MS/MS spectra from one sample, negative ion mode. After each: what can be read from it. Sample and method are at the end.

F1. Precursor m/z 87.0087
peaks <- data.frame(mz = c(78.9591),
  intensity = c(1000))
Best ion formula, uncertain: C3H3O3-. Much of the strong signal is not assigned to this ion. The spectrum may be mixed. Elutes at 805 s. Energy setting: 40.

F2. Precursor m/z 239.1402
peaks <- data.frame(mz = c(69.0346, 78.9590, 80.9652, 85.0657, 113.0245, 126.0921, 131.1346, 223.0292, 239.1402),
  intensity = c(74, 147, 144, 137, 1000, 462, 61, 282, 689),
  ion = c("C4H5O- loss of C8H14N2O2", NA, NA, "C5H9O- loss of C7H10N2O2", "C5H5O3- loss of C7H14N2", "C7H12NO- loss of C5H7NO2", NA, NA, "precursor"))
Best ion formula, uncertain: C12H19N2O3-. This scan alone may not settle the call. (p = 0.81) The spectrum may be mixed. Elutes at 801 s. Energy setting: 40.

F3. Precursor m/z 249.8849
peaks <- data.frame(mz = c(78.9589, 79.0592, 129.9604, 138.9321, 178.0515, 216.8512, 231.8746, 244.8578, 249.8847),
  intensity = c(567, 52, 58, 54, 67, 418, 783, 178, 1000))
Reads as inorganic or metal-containing ion. (p = 0.80). Elutes at 804 s. Energy setting: 40.

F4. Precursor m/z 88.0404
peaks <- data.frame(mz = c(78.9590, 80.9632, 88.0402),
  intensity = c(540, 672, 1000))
Ion C3H6NO2-, likely [M-H]- of C3H7NO2; structure open. Much of the strong signal is not assigned to this ion. The spectrum may be mixed. Elutes at 802 s. Energy setting: 40.

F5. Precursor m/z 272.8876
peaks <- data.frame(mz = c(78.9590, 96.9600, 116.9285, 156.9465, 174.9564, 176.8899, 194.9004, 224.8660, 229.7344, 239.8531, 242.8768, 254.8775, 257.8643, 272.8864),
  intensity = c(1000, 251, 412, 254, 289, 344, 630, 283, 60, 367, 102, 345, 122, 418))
Reads as inorganic or metal-containing ion. (p = 0.80). Elutes at 803 s. Energy setting: 40.

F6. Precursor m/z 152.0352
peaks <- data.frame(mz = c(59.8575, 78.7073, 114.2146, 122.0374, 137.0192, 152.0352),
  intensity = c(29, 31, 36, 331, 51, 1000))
Ion C7H6NO3-, likely [M-H]- of C7H7NO3; structure open. Elutes at 802 s. Energy setting: 40.

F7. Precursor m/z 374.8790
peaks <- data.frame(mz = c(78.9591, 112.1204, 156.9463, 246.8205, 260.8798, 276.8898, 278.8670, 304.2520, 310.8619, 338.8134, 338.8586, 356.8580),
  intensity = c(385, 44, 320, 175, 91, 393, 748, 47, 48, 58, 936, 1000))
Reads as inorganic or metal-containing ion. (p = 0.80) The spectrum may be mixed. Elutes at 801 s. Energy setting: 40.

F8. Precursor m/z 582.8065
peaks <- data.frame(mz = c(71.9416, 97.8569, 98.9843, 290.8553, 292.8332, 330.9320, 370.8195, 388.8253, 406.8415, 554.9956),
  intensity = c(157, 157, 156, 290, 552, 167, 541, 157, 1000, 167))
Reads as inorganic or metal-containing ion. (p = 0.80). Elutes at 806 s. Energy setting: 40.

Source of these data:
Acquired on: Thermo Q Exactive HF-X Orbitrap
Sample: method: negative ion data-dependent MS/MS; run type: pooled QC; chromatography: HILIC; SeQuant ZIC- pHILIC (150 x 2.1mm,5um); material: Blood (serum)
Dataset: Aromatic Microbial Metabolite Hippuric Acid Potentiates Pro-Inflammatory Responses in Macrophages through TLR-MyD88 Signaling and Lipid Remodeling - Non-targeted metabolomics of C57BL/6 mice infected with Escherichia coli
